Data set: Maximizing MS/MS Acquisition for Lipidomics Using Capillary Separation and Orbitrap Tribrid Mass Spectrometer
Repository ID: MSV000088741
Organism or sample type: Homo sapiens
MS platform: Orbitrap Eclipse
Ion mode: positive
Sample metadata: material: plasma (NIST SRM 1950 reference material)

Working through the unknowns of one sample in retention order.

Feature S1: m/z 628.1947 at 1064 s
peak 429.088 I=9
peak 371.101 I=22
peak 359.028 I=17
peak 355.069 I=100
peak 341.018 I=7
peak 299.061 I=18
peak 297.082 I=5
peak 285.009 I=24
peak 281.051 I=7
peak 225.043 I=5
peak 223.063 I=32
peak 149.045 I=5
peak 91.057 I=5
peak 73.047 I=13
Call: Likely siloxane background ion.

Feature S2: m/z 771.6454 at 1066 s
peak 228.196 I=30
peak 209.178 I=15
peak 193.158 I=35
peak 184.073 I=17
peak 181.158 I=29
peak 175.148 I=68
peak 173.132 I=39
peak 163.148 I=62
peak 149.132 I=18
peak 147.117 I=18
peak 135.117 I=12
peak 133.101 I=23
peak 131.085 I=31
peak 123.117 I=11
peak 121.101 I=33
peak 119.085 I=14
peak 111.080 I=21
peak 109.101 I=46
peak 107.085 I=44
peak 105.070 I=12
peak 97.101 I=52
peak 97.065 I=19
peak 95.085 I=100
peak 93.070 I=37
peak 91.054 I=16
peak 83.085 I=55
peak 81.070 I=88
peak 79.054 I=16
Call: Small ions: 163.148 C12H19+, 95.085 C7H11+, 81.070 C6H9+. Formula: undetermined. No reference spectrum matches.

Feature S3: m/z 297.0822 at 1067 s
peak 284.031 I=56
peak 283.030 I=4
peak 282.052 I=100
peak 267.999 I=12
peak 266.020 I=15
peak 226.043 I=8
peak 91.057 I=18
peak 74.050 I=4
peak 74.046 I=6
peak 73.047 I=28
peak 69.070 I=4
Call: Likely metal adduct ion.

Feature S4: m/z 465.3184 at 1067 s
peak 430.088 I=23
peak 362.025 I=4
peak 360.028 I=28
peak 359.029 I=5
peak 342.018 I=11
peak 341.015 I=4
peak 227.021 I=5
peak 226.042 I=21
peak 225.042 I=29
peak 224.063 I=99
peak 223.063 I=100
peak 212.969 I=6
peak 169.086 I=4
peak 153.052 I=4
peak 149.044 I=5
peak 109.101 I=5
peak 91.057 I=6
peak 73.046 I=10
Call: Likely siloxane background ion.

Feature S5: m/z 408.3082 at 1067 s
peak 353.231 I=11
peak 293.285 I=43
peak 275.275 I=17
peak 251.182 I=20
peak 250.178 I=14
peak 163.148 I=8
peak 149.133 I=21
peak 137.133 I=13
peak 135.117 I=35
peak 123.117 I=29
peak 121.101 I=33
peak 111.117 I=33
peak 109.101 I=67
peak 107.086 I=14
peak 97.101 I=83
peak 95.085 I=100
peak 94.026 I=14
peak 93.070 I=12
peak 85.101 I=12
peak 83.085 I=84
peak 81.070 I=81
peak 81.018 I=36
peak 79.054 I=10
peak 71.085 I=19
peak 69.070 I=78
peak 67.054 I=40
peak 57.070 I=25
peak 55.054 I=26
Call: Small ions: 97.101 C7H13+, 95.085 C7H11+, 83.085 C6H11+. Formula: undetermined. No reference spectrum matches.

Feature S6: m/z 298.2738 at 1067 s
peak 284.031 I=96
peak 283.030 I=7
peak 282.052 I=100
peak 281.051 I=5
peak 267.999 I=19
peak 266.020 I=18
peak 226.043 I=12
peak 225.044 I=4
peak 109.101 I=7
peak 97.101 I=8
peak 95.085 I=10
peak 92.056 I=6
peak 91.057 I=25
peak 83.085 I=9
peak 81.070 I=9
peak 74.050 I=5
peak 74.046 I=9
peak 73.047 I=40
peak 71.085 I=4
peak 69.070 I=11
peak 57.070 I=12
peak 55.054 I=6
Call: Composition C18H36NO2+; not identified further. This scan alone may not settle the call. Much of the strong signal is not assigned to this ion.

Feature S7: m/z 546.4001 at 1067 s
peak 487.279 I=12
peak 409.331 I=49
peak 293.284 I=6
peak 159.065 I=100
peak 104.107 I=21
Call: Ion formula probably C29H56NO8+. The call may need more than this one scan.

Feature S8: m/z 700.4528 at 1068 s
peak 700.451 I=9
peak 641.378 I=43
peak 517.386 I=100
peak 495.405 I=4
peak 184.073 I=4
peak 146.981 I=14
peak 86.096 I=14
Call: Losses from the precursor: C3H9N to 641.378. Peaks explained: 641.378 C32H59NaO9P+, 146.981 C2H5NaO4P+, 86.096 C5H12N+. Likely the lipid PC 27:1;O (C35H68NO9P, [M+Na]+).
